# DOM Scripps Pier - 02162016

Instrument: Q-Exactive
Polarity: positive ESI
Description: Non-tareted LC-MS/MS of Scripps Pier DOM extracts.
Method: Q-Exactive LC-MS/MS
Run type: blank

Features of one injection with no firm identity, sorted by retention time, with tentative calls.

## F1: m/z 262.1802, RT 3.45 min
262.1797 100 C16H24NO2+ (precursor)
91.0544 55 C7H7+
170.1178 24 C9H16NO2+ (C7H8 lost)
244.1914 15
90.9769 9
127.0754 7 C7H11O2+
88.0757 6 C4H10NO+
203.0710 5
123.0804 3 C8H11O+
167.0701 2
106.0865 2
209.0806 2
93.0702 1
142.1232 1
ID: C16H24NO2+; most likely C16H24NO2 as [M]+. No structure assigned.

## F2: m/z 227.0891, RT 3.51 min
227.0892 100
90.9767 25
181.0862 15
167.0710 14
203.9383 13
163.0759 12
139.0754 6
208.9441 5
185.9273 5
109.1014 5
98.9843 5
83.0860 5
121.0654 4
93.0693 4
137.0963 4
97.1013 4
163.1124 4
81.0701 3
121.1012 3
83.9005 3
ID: Composition C9H16NaO5+; not identified further. Another ion of the same compound would help confirm this.

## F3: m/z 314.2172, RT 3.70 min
103.0756 100 C5H11O2+ (*CCOCCOC)
89.0599 66 C4H9O2+
297.1903 66 C13H29O7+ (NH3 lost)
133.0861 53 C6H13O3+
147.1020 26 C7H15O3+ (*CCOCCOCCOC)
177.1127 18
105.0701 5 C8H9+
296.0834 3
79.0453 3
ID: [M+NH4]+ of C13H28O7, probably hexaethylene glycol monomethyl ether, COCCOCCOCCOCCOCCOCCO. Likely class: Organooxygen compounds.
Candidates for C13H28O7 [M+NH4]+, with the chance of each: hexaethylene glycol monomethyl ether, COCCOCCOCCOCCOCCOCCO 0.80; other 0.20

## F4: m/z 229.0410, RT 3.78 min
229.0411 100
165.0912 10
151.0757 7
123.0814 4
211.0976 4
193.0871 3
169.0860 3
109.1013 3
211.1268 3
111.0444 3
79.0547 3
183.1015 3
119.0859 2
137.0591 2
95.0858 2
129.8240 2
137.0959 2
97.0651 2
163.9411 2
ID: Composition C10H10N2NaOS+; not identified further. Another ion of the same compound would help confirm this.

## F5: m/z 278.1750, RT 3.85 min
278.1751 100 C16H24NO3+ (precursor)
175.1122 64 C12H15O+
143.0859 26 C11H11+
213.9228 20
145.1017 7 C11H13+
231.9337 5
243.1234 5
167.0706 3 C9H11O3+
139.0754 2
236.9377 2
260.1638 2
167.9288 2
97.0649 2
80.0496 2
183.9127 1
237.1137 1
123.0805 1
121.0657 1
ID: Tentative composition C16H24NO3+.

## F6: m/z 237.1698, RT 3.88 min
103.0755 100 C5H11O2+
213.9231 56
117.0912 27 C6H13O2+
237.1693 23 C11H25O5+ (precursor)
183.9121 19
201.9236 9
177.0903 7
161.1174 6 C8H17O3+ (C3H8O2 lost)
191.0829 6
232.1718 5
214.9600 5
147.1163 5 C11H15+ (H10O5 lost)
93.0704 5 C7H9+
191.1078 4
ID: Tentative composition C11H25O5+. The call may need more than this one scan.
Candidates for C11H24O5 [M+H]+, with the chance of each: CC(O)COC(C)COC(C)COCCO 0.21; CC(CO)OCC(C)OCC(C)OCCO (in silico) 0.04; other 0.75

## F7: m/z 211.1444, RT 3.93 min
211.1445 100 C11H19N2O2+ (precursor)
183.1492 13 C10H19N2O+ (CO lost)
137.0597 12 C8H9O2+ (C3H10N2 lost)
86.0965 9 C5H12N+
165.0916 6 C10H13O2+ (CH6N2 lost)
105.0335 6 C7H5O+
149.0599 6
193.0862 5
147.0807 4 C10H11O+ (CH8N2O lost)
155.1547 3 C9H19N2+ (C2O2 lost)
138.1279 2 C9H16N+ (C2H3NO2 lost)
105.0701 2 C8H9+
166.1230 2 C10H16NO+ (CH3NO lost)
123.0806 2 C8H11O+ (C3H8N2O lost)
133.0650 2 C9H9O+ (C2H10N2O lost)
114.0916 2 C6H12NO+ (C5H7NO lost)
109.1014 2 C8H13+
98.0599 1 C5H8NO+
95.0494 1 C6H7O+
95.0856 1 C7H11+
151.0754 1 C9H11O2+ (C2H8N2 lost)
109.0651 1 C7H9O+
119.0858 1 C9H11+ (C2H8N2O2 lost)
80.9479 1
137.0955 1 C9H13O+ (C2H6N2O lost)
91.0545 1 C7H7+
119.9618 1
ID: [M+H]+ of C11H18N2O2; probably Cyclo(proline-leucine), CC(C)CC1NC(=O)C2CCCN2C1=O or a near isomer.
Candidates for C11H18N2O2 [M+H]+, with the chance of each: Cyclo(proline-leucine), CC(C)CC1NC(=O)C2CCCN2C1=O 0.45; CCCCC1NC(=O)C2CCCN2C1=O 0.04; other 0.51

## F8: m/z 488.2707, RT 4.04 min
103.0392 100 C4H7O3+
488.2713 22 C20H42NO12+ (precursor)
147.0648 13 C6H11O4+
443.2150 11 C18H35O12+ (C2H7N lost)
397.2093 8
235.1184 7 C10H19O6+
133.0865 6 C6H13O3+
378.8193 6
191.0901 6
124.0833 5
ID: C20H42NO12+; most likely C20H38O12 as [M+NH4]+. No structure assigned.
Candidates for C20H38O12 [M+NH4]+, with the chance of each: CCOC(=O)COCCOCCOCCOCCOCCOCCOCCOCC(=O)O (in silico) 0.15; COC(=O)CCOCCOCCOCCOCCOCCOCCOCCOCC(=O)O 0.13; COC(=O)COCCOCCOCCOCCOCCOCCOCCOCC(=O)OC 0.04; CC(=O)OCCOCCOCCOCCOCCOCCOCCOCCOCC(=O)O 0.03; other 0.65

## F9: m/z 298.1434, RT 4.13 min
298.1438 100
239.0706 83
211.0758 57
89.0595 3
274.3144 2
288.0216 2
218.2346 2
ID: Neutral losses: C3H9N to 239.0706. Formula candidates: C18H20NO3+ (82% of fragment height). If right, neutral C18H19NO3, [M+H]+. If C18H20NO3+: peaks explained: 239.0706 C15H11O3+, 211.0758 C14H11O2+.

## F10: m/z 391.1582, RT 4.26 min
149.0237 100 C8H5O3+
391.1570 61 C15H28NaO10+ (precursor)
333.1517 17 C13H26NaO8+ (C2H2O2 lost)
167.0344 8 C8H7O4+
ID: Tentative composition C15H28NaO10+. Another ion of the same compound would help confirm this.

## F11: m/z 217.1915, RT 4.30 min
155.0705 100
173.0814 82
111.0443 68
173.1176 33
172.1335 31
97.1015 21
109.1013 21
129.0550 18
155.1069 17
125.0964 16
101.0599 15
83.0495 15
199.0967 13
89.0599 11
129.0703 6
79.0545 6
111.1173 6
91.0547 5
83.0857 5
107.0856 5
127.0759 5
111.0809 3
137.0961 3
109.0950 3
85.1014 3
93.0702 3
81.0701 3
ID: Neutral losses: C2H7N to 172.1335. Fragments with one fitting formula: 172.1335 C9H18NO2+, 111.1173 C8H15+, 109.1013 C8H13+, 101.0599 C5H9O2+, 97.1015 C7H13+, 89.0599 C4H9O2+, 83.0857 C6H11+.

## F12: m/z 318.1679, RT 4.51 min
89.0599 100 C4H9O2+
107.0260 97 C4H8ClO+
301.1410 89 C12H26ClO6+ (NH3 lost)
133.0860 68 C6H13O3+
151.0524 52 C6H12ClO2+
195.0790 41
177.1121 10
144.0657 4
153.0555 3
213.0884 3
288.8110 2
185.1247 2
186.1853 2
ID: Tentatively OCCOCCOCCOCCOCCOCCCl (C12H25ClO6, [M+NH4]+).
Candidates for C12H25ClO6 [M+NH4]+, with the chance of each: OCCOCCOCCOCCOCCOCCCl 0.54; other 0.46

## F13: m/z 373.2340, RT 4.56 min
210.1492 100 C12H20NO2+
337.2118 37 C18H29N2O4+ (2 H2O lost)
182.1538 30 C11H20NO+
355.2228 28 C18H31N2O5+ (H2O lost)
228.1602 20 C12H22NO3+
373.2331 16 C18H33N2O6+ (precursor)
100.1122 11 C6H14N+
114.0917 10 C6H12NO+
128.0706 5 C6H10NO2+
140.0700 5 C7H10NO2+
107.9097 2
122.0273 2
91.0576 2
161.1095 2
100.0761 2
ID: Tentatively O=C(O)CCCCC(=O)NCCCCCCNC(=O)CCCCC(=O)O (C18H32N2O6, [M+H]+).
Candidates for C18H32N2O6 [M+H]+, with the chance of each: O=C(O)CCCCC(=O)NCCCCCCNC(=O)CCCCC(=O)O 0.66; CC1(C)OC(=O)N(CCCCCCN2C(=O)OC(C)(C)C2(C)O)C1(C)O 0.04; other 0.30

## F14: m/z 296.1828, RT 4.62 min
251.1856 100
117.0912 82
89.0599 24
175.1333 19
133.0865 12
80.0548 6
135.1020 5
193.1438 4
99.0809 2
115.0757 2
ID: Fragments with one fitting formula: 135.1020 C6H15O3+, 133.0865 C6H13O3+, 117.0912 C6H13O2+, 89.0599 C4H9O2+. Commonly read as 89.0599 (polyethylene glycol unit), though other structures fit.

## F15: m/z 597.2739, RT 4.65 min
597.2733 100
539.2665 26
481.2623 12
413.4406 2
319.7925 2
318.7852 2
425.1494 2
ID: Formula candidates: C24H46NaO15+ (69% of fragment height).

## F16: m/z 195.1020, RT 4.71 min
136.0479 100
153.0913 90 C9H13O2+ (C2H2O lost)
125.0965 75 C8H13O+ (C3H2O2 lost)
149.0964 62 C10H13O+ (CH2O2 lost)
89.0598 53
195.1018 46 C11H15O3+ (precursor)
135.0445 46 C8H7O2+ (C3H8O lost)
131.0855 39 C10H11+ (CH2O2 + H2O lost)
107.0856 36 C8H11+ (C3H4O3 lost)
167.1070 36 C10H15O2+ (CO lost)
121.1012 31 C9H13+ (C2H2O3 lost)
93.0701 30 C7H9+
177.0914 27 C11H13O2+ (H2O lost)
79.0545 23 C6H7+
81.0703 23 C6H9+
139.1117 22 C9H15O+ (C2O2 lost)
91.0544 20 C7H7+
95.0492 19 C6H7O+
135.0809 19 C9H11O+ (C2H4O2 lost)
135.1174 10
163.0759 9 C10H11O2+ (CH4O lost)
119.0854 8 C9H11+ (C2H4O3 lost)
133.0856 8
95.0854 8 C7H11+
108.0531 7
107.0493 7 C7H7O+ (C4H8O2 lost)
123.0809 7 C8H11O+ (C3H4O2 lost)
109.9587 6
121.0649 6 C8H9O+ (C3H6O2 lost)
105.0705 6 C8H9+ (C3H6O3 lost)
163.0386 5
82.8736 4
83.0858 4 C6H11+
ID: C11H15O3+; most likely C11H14O3 as [M+H]+. No structure assigned.
